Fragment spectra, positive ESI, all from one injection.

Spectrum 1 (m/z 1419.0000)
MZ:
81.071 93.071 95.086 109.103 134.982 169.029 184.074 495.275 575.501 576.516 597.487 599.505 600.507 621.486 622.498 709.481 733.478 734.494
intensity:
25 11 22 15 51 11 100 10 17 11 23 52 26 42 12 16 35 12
Small ions: 95.086 C7H11+, 81.071 C6H9+. Formula: undetermined. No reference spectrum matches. Retention 357 s.

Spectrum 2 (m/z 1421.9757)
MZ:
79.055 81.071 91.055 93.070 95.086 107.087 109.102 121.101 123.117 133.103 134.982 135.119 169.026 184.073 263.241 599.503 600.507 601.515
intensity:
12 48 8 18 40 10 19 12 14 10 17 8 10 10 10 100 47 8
Best ion formula, uncertain: C80H143O16P2+. Another ion of the same compound would help confirm this. Retention 367 s.

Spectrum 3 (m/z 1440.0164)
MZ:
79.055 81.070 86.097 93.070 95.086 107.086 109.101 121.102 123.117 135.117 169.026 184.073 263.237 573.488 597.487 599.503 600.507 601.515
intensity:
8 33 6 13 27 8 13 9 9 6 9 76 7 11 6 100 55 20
Small ions: 123.117 C9H15+, 121.102 C9H13+, 109.101 C8H13+, 107.086 C8H11+, 95.086 C7H11+, 93.070 C7H9+, 81.070 C6H9+, 79.055 C6H7+. Formula: undetermined. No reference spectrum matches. Retention 368 s.

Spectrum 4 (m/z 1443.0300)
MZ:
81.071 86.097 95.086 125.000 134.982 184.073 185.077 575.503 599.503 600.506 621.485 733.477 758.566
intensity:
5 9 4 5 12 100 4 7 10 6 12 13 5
Small ions: 86.097 C5H12N+, 81.071 C6H9+. Formula: undetermined. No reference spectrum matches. Retention 374 s.

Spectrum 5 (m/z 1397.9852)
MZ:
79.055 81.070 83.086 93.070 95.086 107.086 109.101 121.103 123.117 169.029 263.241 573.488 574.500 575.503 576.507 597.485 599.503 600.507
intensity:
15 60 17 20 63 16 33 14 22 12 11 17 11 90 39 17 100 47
Small ions: 123.117 C9H15+, 109.101 C8H13+, 107.086 C8H11+, 95.086 C7H11+, 93.070 C7H9+, 83.086 C6H11+, 81.070 C6H9+, 79.055 C6H7+. Formula: undetermined. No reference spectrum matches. Retention 380 s.

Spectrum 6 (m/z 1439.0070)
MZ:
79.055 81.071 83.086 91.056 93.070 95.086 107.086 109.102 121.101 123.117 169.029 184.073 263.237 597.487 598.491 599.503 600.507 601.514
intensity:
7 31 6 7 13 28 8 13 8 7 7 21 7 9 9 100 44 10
Best ion formula, uncertain: C80H146NO16P2+. Another ion of the same compound would help confirm this. Some main peaks are unassigned, so the spectrum may be mixed. Retention 380 s.

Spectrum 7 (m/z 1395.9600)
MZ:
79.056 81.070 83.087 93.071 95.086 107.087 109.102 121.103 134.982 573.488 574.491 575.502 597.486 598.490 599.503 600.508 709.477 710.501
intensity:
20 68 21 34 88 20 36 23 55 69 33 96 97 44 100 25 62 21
Composition C76H142NaO16P2+; not identified further. Another ion of the same compound would help confirm this. Some main peaks are unassigned, so the spectrum may be mixed. Retention 387 s.

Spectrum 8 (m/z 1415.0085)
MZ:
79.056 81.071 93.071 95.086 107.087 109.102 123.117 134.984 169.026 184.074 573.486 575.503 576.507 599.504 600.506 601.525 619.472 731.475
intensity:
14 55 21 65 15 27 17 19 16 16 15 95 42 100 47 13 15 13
Small ions: 123.117 C9H15+, 109.102 C8H13+, 95.086 C7H11+, 81.071 C6H9+. Formula: undetermined. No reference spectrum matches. Retention 388 s.

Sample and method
Mass spectrometer: Q-Exactive
Sample: method: Q-Exactive LC-MS/MS; run type: blank
Project: 3D-Maize I
